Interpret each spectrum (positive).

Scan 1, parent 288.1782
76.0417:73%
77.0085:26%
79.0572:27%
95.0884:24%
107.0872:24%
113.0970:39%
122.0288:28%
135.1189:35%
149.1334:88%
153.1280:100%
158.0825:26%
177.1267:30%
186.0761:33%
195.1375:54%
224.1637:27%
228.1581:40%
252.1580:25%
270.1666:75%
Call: By mass alone: 149.1334 C11H17+, 107.0872 C8H11+. Eluted at 334 s.

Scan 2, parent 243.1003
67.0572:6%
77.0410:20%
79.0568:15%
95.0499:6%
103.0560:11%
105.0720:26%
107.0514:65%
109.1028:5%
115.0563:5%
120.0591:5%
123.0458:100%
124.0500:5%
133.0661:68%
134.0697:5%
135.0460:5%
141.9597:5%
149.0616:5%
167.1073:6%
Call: By mass alone: 123.0458 C7H7O2+, 109.1028 C8H13+. Eluted at 340 s.

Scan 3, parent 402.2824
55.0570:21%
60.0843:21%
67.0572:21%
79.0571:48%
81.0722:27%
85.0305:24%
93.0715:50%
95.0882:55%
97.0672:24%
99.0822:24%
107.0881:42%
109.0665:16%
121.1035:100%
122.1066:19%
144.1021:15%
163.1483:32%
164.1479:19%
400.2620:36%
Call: By mass alone: 109.0665 C7H9O+, 93.0715 C7H9+. Eluted at 332 s.

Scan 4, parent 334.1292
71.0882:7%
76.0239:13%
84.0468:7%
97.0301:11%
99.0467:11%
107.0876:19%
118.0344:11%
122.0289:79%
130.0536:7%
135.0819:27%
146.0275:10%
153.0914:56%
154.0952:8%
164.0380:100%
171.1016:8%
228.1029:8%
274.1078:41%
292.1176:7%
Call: By mass alone: 135.0819 C9H11O+, 97.0301 C5H5O2+. Eluted at 328 s.

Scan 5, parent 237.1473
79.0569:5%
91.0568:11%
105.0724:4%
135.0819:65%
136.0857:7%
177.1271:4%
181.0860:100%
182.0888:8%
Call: Best ion formula, uncertain: C14H21O3+. The call may need more than this one scan. Eluted at 339 s.
Peaks:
  m/z 135.0819 C9H11O+ (C5H10O2 lost)
  m/z 181.0860 C10H13O3+ (C4H8 lost)

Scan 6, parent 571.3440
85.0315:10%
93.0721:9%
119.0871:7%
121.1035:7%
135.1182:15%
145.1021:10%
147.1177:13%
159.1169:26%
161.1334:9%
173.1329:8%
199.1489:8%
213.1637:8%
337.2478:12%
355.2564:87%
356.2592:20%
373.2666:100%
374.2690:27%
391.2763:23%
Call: Best ion formula, uncertain: C30H51O10+. Eluted at 353 s.

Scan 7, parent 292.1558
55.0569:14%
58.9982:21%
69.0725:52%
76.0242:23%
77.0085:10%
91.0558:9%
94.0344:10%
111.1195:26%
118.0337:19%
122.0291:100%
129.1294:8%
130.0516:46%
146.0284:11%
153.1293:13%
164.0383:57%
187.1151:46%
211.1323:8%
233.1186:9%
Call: By mass alone: 153.1293 C10H17O+, 130.0516 C5H8NO3+, 91.0558 C7H7+. Eluted at 337 s.

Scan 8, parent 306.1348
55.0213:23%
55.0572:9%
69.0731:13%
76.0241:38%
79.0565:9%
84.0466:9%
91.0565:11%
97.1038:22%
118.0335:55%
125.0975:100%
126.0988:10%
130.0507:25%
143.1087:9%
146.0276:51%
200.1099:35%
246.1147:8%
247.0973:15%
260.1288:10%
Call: By mass alone: 130.0507 C5H8NO3+, 125.0975 C8H13O+. Eluted at 337 s.

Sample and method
Organism: Mus musculus
Instrument: impact II
Method: reversed-phase C18, positive mode, Impact II QTOF
Project: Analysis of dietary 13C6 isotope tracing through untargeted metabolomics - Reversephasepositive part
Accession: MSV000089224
